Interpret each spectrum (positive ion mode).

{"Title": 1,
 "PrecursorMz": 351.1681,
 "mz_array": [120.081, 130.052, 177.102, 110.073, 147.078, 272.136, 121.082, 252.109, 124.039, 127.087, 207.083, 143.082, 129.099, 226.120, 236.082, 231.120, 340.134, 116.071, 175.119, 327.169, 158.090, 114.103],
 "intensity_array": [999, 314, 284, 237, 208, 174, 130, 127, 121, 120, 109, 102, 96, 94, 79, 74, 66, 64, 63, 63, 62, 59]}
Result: By mass alone: 127.087 C6H11N2O+, 124.039 C6H6NO2+, 120.081 C8H10N+. No formula scored well. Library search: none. Eluted at 162 s.

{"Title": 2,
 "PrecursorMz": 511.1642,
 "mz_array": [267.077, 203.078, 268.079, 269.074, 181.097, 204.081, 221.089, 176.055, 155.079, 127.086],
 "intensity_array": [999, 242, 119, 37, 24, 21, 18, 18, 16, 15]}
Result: Best ion formula, uncertain: C20H32N4NaO6S2+. Likely class: Carboxylic acids and derivatives. Eluted at 174 s.

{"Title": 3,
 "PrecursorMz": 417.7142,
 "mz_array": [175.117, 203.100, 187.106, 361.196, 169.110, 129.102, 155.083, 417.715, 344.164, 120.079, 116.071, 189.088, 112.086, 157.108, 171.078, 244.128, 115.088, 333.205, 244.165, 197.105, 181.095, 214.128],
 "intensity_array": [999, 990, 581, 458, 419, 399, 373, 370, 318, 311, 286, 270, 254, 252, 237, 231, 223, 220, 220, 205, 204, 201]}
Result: By mass alone: 157.108 C6H13N4O+, 129.102 C6H13N2O+. No formula scored well. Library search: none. Eluted at 163 s.

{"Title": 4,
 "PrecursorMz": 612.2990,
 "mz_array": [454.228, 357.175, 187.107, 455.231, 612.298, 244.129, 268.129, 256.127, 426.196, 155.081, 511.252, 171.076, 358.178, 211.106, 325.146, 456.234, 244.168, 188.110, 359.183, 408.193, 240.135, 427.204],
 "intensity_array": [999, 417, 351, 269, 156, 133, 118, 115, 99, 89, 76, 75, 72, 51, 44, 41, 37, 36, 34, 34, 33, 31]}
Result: Fragment formulas: 454.228 C20H32N5O7+, 426.196 C18H28N5O7+, 268.129 C12H18N3O4+, 187.107 C8H15N2O3+, 171.076 C7H11N2O3+, 155.081 C7H11N2O2+. Best ion formula, uncertain: C26H42N7O10+. Eluted at 157 s.

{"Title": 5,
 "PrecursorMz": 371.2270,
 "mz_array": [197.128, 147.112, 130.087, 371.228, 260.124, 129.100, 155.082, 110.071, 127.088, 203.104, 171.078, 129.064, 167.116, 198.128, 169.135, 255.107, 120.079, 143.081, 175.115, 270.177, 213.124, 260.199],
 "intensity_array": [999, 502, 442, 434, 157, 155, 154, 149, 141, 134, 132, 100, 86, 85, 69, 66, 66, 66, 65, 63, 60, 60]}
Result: By mass alone: 147.112 C6H15N2O2+, 143.081 C6H11N2O2+, 110.071 C5H8N3+. No formula scored well. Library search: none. Eluted at 170 s.

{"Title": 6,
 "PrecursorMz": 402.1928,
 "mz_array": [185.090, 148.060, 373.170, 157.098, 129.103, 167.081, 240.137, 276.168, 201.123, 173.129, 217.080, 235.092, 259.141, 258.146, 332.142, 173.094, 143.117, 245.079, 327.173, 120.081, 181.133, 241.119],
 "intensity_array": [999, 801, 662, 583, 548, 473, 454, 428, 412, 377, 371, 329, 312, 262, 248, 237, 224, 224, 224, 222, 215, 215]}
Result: By mass alone: 167.081 C8H11N2O2+, 148.060 C5H10NO4+, 143.117 C7H15N2O+. No formula scored well. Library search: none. Eluted at 160 s.

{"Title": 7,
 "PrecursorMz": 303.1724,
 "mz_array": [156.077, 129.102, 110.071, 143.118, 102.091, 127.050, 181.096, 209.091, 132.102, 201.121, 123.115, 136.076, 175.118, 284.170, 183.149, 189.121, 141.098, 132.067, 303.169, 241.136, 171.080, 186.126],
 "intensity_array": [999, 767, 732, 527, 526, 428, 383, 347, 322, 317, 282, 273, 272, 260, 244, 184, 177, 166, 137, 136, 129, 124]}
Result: By mass alone: 132.102 C6H14NO2+, 127.050 C5H7N2O2+, 102.091 C5H12NO+. No formula scored well. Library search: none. Eluted at 167 s.

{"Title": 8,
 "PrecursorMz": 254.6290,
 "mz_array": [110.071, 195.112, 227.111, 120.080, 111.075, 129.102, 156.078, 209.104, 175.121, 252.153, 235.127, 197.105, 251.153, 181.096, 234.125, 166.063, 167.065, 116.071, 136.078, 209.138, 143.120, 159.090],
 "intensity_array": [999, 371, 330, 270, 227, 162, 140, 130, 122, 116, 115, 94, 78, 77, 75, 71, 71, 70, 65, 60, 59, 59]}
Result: No formula scored well. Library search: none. Eluted at 151 s.

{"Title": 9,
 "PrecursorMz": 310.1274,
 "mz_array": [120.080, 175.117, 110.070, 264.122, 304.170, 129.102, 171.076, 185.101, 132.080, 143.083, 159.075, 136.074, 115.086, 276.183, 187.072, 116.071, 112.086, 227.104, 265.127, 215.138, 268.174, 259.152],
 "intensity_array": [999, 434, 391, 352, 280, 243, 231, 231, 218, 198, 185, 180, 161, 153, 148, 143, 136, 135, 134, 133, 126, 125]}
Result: Mass differences fit CH2O2 to 264.122. Best ion formula, uncertain: C15H20NO6+. This scan alone may not settle the call. Much of the strong signal is not assigned to this ion. Eluted at 171 s.

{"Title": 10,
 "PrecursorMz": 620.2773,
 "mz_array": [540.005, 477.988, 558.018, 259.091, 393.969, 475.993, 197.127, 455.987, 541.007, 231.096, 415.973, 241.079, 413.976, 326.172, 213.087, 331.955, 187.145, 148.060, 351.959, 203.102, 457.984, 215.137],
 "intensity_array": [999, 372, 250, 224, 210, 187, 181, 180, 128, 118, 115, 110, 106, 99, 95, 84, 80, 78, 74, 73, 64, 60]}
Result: Main product ions: 259.091 C10H15N2O6+, 231.096 C9H15N2O5+, 197.127 C10H17N2O2+. Ion C25H42N5O13+, likely [M+H]+ of C25H41N5O13; structure open. Much of the strong signal is not assigned to this ion. Eluted at 168 s.

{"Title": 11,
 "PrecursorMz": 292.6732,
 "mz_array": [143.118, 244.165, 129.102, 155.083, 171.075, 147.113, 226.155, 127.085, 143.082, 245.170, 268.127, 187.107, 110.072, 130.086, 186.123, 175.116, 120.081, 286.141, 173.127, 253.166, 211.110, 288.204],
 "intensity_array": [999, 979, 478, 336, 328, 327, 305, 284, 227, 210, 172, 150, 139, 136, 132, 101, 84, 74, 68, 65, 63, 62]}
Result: No formula scored well. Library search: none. Eluted at 150 s.

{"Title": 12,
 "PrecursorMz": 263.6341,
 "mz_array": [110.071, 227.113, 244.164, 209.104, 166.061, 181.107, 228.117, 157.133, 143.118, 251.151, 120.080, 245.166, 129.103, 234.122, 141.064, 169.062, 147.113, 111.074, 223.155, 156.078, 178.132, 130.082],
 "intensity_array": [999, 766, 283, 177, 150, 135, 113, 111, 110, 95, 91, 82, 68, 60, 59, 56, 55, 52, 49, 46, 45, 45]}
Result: No formula scored well. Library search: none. Eluted at 159 s.

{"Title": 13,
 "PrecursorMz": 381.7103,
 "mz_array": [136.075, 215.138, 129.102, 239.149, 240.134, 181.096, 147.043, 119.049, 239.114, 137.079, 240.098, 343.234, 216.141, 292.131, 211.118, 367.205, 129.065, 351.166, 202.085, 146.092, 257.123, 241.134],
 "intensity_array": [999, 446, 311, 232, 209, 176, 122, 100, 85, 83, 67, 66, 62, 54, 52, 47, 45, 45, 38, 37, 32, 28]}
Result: By mass alone: 136.075 C8H10NO+, 129.102 C6H13N2O+. No formula scored well. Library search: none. Eluted at 146 s.

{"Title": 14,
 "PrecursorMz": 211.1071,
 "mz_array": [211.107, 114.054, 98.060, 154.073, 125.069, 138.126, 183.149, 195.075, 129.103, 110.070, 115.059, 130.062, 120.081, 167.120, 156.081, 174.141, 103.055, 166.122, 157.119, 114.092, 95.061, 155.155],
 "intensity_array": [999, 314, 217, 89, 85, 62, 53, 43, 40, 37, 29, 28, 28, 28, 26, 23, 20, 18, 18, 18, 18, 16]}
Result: Ion C10H15N2O3+, likely [M+H]+ of C10H14N2O3; structure open. This scan alone may not settle the call. Eluted at 170 s.

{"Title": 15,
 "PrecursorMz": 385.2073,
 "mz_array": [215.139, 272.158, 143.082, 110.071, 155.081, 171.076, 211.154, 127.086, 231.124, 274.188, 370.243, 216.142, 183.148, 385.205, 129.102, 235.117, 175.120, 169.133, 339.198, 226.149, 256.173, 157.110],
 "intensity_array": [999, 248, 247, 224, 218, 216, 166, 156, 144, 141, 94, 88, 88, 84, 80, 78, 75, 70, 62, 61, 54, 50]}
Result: Assigned ions: 215.139 C10H19N2O3+, 211.154 C10H19N4O+, 171.076 C7H11N2O3+, 155.081 C7H11N2O2+, 143.082 C6H11N2O2+, 110.071 C5H8N3+. Best ion formula, uncertain: C17H29N4O6+. Eluted at 166 s.

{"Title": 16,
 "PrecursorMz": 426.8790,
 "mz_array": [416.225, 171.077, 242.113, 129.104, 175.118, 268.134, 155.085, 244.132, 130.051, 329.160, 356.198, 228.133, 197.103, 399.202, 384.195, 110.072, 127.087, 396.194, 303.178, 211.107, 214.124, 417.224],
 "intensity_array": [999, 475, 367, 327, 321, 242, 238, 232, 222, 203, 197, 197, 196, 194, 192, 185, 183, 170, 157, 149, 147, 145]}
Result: By mass alone: 155.085 C12H11+. No formula scored well. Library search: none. Eluted at 166 s.

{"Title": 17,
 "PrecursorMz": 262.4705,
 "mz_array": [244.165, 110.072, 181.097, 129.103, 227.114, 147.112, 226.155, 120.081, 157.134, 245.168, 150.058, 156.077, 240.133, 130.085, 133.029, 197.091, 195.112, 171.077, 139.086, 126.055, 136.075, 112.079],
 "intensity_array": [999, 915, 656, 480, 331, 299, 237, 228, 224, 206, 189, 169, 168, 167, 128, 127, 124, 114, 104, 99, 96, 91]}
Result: No formula scored well. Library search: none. Eluted at 172 s.

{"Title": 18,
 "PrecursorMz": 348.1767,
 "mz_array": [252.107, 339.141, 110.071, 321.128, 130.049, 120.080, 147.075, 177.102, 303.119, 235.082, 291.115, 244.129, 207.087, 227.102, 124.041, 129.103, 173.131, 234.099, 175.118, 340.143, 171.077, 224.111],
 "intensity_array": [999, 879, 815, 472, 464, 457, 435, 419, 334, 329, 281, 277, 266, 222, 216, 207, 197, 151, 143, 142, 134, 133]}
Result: Mass differences fit C2H7N to 303.119. By mass alone: 173.131 C13H17+, 147.075 C5H11N2O3+, 120.080 C8H10N+, 110.071 C5H8N3+. No formula scored well. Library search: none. Eluted at 162 s.

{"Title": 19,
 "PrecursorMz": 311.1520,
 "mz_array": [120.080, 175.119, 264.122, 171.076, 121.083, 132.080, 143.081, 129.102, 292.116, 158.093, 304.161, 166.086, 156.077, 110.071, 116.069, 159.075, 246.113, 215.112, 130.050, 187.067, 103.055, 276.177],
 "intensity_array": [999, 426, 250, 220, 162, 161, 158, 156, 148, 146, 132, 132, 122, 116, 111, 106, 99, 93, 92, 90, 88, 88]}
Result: By mass alone: 166.086 C9H12NO2+, 143.081 C6H11N2O2+, 129.102 C6H13N2O+, 120.080 C8H10N+, 110.071 C5H8N3+. No formula scored well. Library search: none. Eluted at 172 s.

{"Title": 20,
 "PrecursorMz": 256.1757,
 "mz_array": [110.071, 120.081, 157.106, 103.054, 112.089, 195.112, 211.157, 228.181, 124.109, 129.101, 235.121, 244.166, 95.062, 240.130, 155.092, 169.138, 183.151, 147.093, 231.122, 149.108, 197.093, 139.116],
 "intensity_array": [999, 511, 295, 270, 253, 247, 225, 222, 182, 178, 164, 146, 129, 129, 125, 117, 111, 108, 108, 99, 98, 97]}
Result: Mass differences fit CO to 228.181. By mass alone: 129.101 C6H13N2O+, 110.071 C5H8N3+. Candidate ion formulas, none certain: C11H22N5O2+ (score 0.23, explains 40%). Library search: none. Eluted at 169 s.

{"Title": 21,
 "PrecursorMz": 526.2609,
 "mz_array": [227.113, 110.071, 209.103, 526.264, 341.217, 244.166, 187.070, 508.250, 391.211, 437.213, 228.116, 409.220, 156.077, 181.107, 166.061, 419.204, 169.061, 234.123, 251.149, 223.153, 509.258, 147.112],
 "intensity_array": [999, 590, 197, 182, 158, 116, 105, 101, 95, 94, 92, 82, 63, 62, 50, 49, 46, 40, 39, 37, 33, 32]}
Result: Mass differences fit H2O to 508.250. Fragments: 227.113 C9H15N4O3+, 209.103 C9H13N4O2+, 110.071 C5H8N3+. [M+H]+ of C22H35N7O8; a weak lead is CC(C)CC(NC(=O)CNC(=O)C(N)CCC(=O)O)C(=O)NC(Cc1cnc[nH]1)C(=O)NC(C)C(=O)O or something close to it. Likely class: Polypeptides. Eluted at 153 s.
Chance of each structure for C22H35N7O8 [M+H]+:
- 0.24 CC(C)CC(NC(=O)CNC(=O)C(N)CCC(=O)O)C(=O)NC(Cc1cnc[nH]1)C(=O)NC(C)C(=O)O
- 0.03 CCC(C)C(NC(=O)CNC(=O)C(N)CCC(=O)O)C(=O)NC(Cc1cnc[nH]1)C(=O)NC(C)C(=O)O (in silico)
- 0.73 not listed

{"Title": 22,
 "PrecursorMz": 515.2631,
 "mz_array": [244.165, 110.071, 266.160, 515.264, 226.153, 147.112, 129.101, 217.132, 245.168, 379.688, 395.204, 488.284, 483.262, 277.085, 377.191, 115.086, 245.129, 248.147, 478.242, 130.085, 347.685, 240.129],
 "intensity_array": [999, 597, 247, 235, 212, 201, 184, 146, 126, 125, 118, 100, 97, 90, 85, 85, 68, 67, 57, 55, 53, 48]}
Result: By mass alone: 147.112 C6H15N2O2+, 115.086 C5H11N2O+, 110.071 C5H8N3+. No formula scored well. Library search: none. Eluted at 148 s.

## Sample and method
Organism or sample type: Cutibacterium acnes
Instrument: maXis
Sample metadata: setting: anaerobic culture; strain: KPA171202; treatment: monoculture; medium: BHI liquid medium; method: C18 reversed phase, ESI positive, maXis Q-TOF; material: culture supernatant XAD16 extract
Data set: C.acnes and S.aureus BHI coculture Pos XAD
